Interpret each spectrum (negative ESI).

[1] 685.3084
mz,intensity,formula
59.014,12,C2H3O2-
69.034,4,C4H5O-
71.014,7,C3H3O2-
71.050,2,
73.029,2,
83.050,3,C5H7O-
85.030,3,C4H5O2-
87.009,2,
89.024,3,C3H5O3-
97.029,4,C5H5O2-
97.066,2,C6H9O-
101.024,5,C4H5O3-
109.066,18,C7H9O-
121.066,2,
123.082,3,C8H11O-
125.097,3,C8H13O-
151.113,3,C10H15O-
161.097,5,C11H13O-
163.113,10,C11H15O-
171.103,5,C9H15O3-
179.108,8,C11H15O2-
197.118,61,C11H17O3-
198.122,2,
207.103,23,C12H15O3-
209.118,9,C12H17O3-
221.118,4,C13H17O3-
223.133,3,C13H19O3-
225.113,13,C12H17O4-
227.127,2,
241.108,5,C12H17O5-
253.093,4,C9H17O8-
477.198,5,C21H33O12-
685.308,100,precursor
Assignment: Likely formula C33H50O15 ([M-H]-, ion C33H49O15-). CE 27.5.

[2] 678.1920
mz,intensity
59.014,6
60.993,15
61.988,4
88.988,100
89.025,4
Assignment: By mass alone: 59.014 C2H3O2-. Candidate ion formulas, none certain: C45H28NO6- 0.16; C24H40NO19S- 0.14. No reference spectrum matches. CE 27.5.

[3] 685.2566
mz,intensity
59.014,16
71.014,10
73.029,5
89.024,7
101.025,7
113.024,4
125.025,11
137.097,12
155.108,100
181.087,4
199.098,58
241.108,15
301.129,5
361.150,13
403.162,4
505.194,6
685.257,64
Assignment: Neutral losses: C12H20O10 to 361.150. Candidate ion formulas, none certain: C28H45O19- 0.75; C39H42O9P- 0.18. Assuming C28H45O19-: main product ions: 505.194 C22H33O13-, 361.150 C16H25O9-, 301.129 C14H21O7-, 241.108 C12H17O5-, 199.098 C10H15O4-, 181.087 C10H13O3-, 155.108 C9H15O2-, 137.097 C9H13O-, 125.025 C6H5O3-, 113.024 C5H5O3-, 101.025 C4H5O3-, 89.024 C3H5O3-, 73.029 C3H5O2-, 71.014 C3H3O2-, 59.014 C2H3O2-. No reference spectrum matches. CE 27.5.

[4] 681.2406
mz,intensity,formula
55.019,4,
57.035,4,C3H5O-
59.014,64,C2H3O2-
71.014,73,C3H3O2-
73.030,11,C3H5O2-
83.014,9,C4H3O2-
85.030,37,C4H5O2-
87.009,7,C3H3O3-
89.025,38,C3H5O3-
95.014,6,C5H3O2-
97.030,5,C5H5O2-
99.009,28,C4H3O3-
101.025,52,C4H5O3-
113.025,50,C5H5O3-
119.035,19,C4H7O4-
125.025,6,C6H5O3-
131.035,3,
136.017,31,C7H4O3-•
137.025,4,
143.035,16,C6H7O4-
151.040,23,C8H7O3-
161.046,49,C6H9O5-
179.056,13,C6H11O6-
221.067,6,C8H13O7-
323.099,100,C12H19O10-
357.134,5,C20H21O6-
Assignment: Tentatively COc1cc(C2OCC3C(c4ccc(OC5OC(COC6OC(CO)C(O)C(O)C6O)C(O)C(O)C5O)c(OC)c4)OCC23)ccc1O or a related isomer (C32H42O16, [M-H]-). CE 27.5.
Possible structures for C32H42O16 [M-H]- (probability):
- COc1cc(C2OCC3C(c4ccc(OC5OC(COC6OC(CO)C(O)C(O)C6O)C(O)C(O)C5O)c(OC)c4)OCC23)ccc1O: 0.10
- something else: 0.90

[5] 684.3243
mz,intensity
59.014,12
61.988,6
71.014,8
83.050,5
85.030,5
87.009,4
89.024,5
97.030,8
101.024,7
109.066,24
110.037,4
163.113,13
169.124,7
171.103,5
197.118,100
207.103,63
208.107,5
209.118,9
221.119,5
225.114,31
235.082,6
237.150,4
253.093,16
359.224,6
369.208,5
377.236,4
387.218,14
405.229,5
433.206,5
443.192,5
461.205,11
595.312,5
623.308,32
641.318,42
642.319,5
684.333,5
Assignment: Neutral losses: HNCO to 641.318. Candidate ion formulas, none certain: C33H50NO14- 0.78. Assuming C33H50NO14-: peaks explained: 641.318 C32H49O13-, 623.308 C32H47O12-, 595.312 C31H47O11-, 461.205 C21H33O11-, 443.192 C21H31O10-, 405.229 C23H33O6-, 387.218 C23H31O5-, 369.208 C23H29O4-, 359.224 C22H31O4-, 253.093 C9H17O8-, 235.082 C9H15O7-, 225.114 C12H17O4-, 221.119 C13H17O3-, 209.118 C12H17O3-, 207.103 C12H15O3-, 197.118 C11H17O3-, 171.103 C9H15O3-, 169.124 C10H17O2-, 163.113 C11H15O-, 109.066 C7H9O-, 101.024 C4H5O3-, 97.030 C5H5O2-, 89.024 C3H5O3-, 87.009 C3H3O3-, 85.030 C4H5O2-, 83.050 C5H7O-, 71.014 C3H3O2-, 59.014 C2H3O2-. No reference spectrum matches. CE 27.5.

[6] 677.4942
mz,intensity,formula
81.035,9,C5H5O-
83.050,24,C5H7O-
108.046,1,
125.024,1,C6H5O3-
125.072,1,C6H9N2O-
169.014,1,C7H5O5-
207.151,2,C12H19N2O-
224.177,4,C12H22N3O-
225.161,15,C12H21N2O2-
242.186,1,
309.219,1,C17H29N2O3-
333.229,1,
341.292,1,C18H37N4O2-
367.272,1,C19H35N4O3-
433.322,1,
450.345,2,C24H44N5O3-
451.329,7,C24H43N4O4-
471.312,4,C29H43O5-
515.302,3,
550.432,1,
557.311,1,
659.483,1,
677.497,100,precursor
Assignment: Ion formula probably C36H65N6O6-. CE 27.5.

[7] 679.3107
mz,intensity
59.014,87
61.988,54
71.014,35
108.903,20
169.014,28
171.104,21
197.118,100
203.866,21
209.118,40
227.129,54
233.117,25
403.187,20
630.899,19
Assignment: By mass alone: 171.104 C9H15O3-, 71.014 C3H3O2-, 59.014 C2H3O2-. Formula: undetermined. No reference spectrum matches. CE 27.5.

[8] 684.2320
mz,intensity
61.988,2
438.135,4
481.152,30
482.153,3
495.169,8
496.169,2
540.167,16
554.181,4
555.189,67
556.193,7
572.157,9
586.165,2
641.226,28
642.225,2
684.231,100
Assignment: Neutral losses: HNCO to 641.226, C5H7NO3 to 555.189, C8H13NO5 to 481.152. Formula: undetermined. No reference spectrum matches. CE 27.5.

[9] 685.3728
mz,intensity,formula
59.014,3,
197.022,7,C6H10ClO5-
487.344,100,C30H47O5-
488.348,9,
685.381,18,precursor
Assignment: Likely CC1(C)CCC2(C(=O)OC3OC(CO)C(O)C(O)C3O)CCC3(C)C(=CCC4C5(C)CC(O)C(O)C(C)(C)C5CCC43C)C2C1O or a close isomer (C36H58O10, [M+Cl]-). CE 27.5.
Possible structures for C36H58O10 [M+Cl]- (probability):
- Rosamultin, CC1CCC2(C(=O)OC3OC(CO)C(O)C(O)C3O)CCC3(C)C(=CCC4C5(C)CC(O)C(O)C(C)(C)C5CCC43C)C2C1(C)O: 0.28
- Pedunculoside, CC1CCC2(C(=O)OC3OC(CO)C(O)C(O)C3O)CCC3(C)C(=CCC4C5(C)CCC(O)C(C)(CO)C5CCC43C)C2C1(C)O: 0.14
- CC1(C)CCC2(C(=O)OC3OC(CO)C(O)C(O)C3O)CCC3(C)C(=CCC4C5(C)CC(O)C(O)C(C)(C)C5CCC43C)C2C1O: 0.04
- CC1(C)CCC2(C(=O)OC3OC(CO)C(O)C(O)C3O)CCC3(C)C(=CCC4C5(C)CCC(O)C(C)(CO)C5CCC43C)C2C1O: 0.03
- something else: 0.51

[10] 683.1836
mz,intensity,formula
96.960,6,
99.009,13,C4H3O3-
101.024,3,
117.020,5,C4H5O4-
119.050,6,C8H7O-
145.014,58,C5H5O5-
163.025,100,C5H7O6-
300.999,3,
309.062,5,C14H13O8-
Assignment: Ion formula probably C30H35O18-. CE 27.5.

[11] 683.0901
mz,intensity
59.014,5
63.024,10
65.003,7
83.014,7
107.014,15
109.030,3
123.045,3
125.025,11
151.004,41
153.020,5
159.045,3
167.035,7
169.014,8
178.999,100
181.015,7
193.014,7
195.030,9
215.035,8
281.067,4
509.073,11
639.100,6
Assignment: Candidate ion formulas, none certain: C31H23O18- 0.76. Top candidate: [M-H]- of C31H24O18. Assuming C31H23O18-: assigned ions: 639.100 C30H23O16-, 509.073 C25H17O12-, 215.035 C12H7O4-, 195.030 C9H7O5-, 193.014 C9H5O5-, 181.015 C8H5O5-, 169.014 C7H5O5-, 167.035 C8H7O4-, 153.020 C7H5O4-, 125.025 C6H5O3-, 83.014 C4H3O2-, 65.003 C4HO-, 63.024 C5H3-, 59.014 C2H3O2-. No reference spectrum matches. CE 27.5.

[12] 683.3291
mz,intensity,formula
57.035,3,
59.014,14,C2H3O2-
61.988,5,
69.035,5,C4H5O-
71.014,7,C3H3O2-
85.030,4,C4H5O2-
89.025,4,C3H5O3-
101.024,6,C4H5O3-
109.066,4,C7H9O-
125.097,4,C8H13O-
161.097,3,C11H13O-
179.108,7,C11H15O2-
195.139,7,C12H19O2-
197.118,79,C11H17O3-
205.123,4,C13H17O2-
207.103,7,C12H15O3-
209.118,19,C12H17O3-
221.119,5,C13H17O3-
223.134,18,C13H19O3-
225.113,5,C12H17O4-
237.150,19,C14H21O3-
239.127,3,
241.109,3,
253.092,5,C9H17O8-
477.197,4,C21H33O12-
683.329,100,precursor
Assignment: Ion formula probably C34H51O14-. CE 27.5.

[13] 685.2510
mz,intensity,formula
59.014,85,C2H3O2-
61.988,4,
71.014,48,C3H3O2-
85.030,8,C4H5O2-
89.024,62,C3H5O3-
101.024,9,C4H5O3-
113.024,9,C5H5O3-
119.035,3,
121.030,3,
125.024,5,C6H5O3-
131.035,9,C5H7O4-
134.037,3,
136.017,34,C7H4O3-•
145.030,16,C9H5O2-
149.046,11,C5H9O5-
151.040,38,C8H7O3-
161.025,9,C9H5O3-
162.032,100,C9H6O3-•
169.014,8,C7H5O5-
177.056,87,C10H9O3-
195.066,8,C10H11O4-
357.135,14,C20H21O6-
517.188,17,C30H29O8-
625.359,13,
Assignment: Ion formula probably C35H41O14-. CE 27.5.

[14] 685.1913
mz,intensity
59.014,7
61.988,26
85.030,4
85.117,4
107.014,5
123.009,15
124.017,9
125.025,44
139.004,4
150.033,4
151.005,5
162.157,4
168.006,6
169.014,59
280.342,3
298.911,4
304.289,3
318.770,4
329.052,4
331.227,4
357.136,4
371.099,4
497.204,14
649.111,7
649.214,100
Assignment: Neutral losses: HCl to 649.214. By mass alone: 125.025 C6H5O3-, 59.014 C2H3O2-. Formula: undetermined. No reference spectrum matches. CE 27.5.

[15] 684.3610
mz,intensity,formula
59.014,52,C2H3O2-
71.014,24,C3H3O2-
85.030,10,C4H5O2-
87.009,5,C3H3O3-
89.025,20,C3H5O3-
91.055,14,C7H7-
92.059,4,
95.014,3,
101.025,11,C4H5O3-
113.025,10,C5H5O3-
119.035,9,C4H7O4-
125.025,4,C6H5O3-
133.066,5,C9H9O-
161.061,8,C10H9O2-
162.064,4,
163.040,11,C9H7O3-
164.044,6,
169.015,4,C7H5O5-
223.061,34,C11H11O5-
224.065,20,
301.181,3,
319.190,3,
321.156,3,
479.303,3,
641.355,100,C33H53O12- (loss of HNCO)
642.358,8,
Assignment: Likely formula C34H55NO13 ([M-H]-, ion C34H54NO13-). CE 27.5.

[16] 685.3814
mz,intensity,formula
59.014,4,C2H3O2-
61.988,4,
96.960,2,
97.066,1,C6H9O-
123.082,1,C8H11O-
125.025,1,
149.061,1,C9H9O2-
150.032,1,
150.069,32,C9H10O2-•
163.076,7,C10H11O2-
164.084,7,C10H12O2-•
165.055,2,C9H9O3-
169.014,1,C7H5O5-
178.100,2,
179.108,18,C11H15O2-
195.066,1,
320.200,1,
335.221,1,
341.236,1,
343.213,4,C18H31O6-
364.227,2,
441.298,1,
462.300,2,
477.322,6,C28H45O6-
505.316,3,C29H45O7-
522.320,2,
523.328,27,C29H47O8-
524.330,2,
619.224,1,
685.381,100,precursor
Assignment: Ion formula probably C35H57O13-. CE 27.5.

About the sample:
Organism listed for the study: Stachyurus yunnanensis
Acquired on: Q Exactive
Study: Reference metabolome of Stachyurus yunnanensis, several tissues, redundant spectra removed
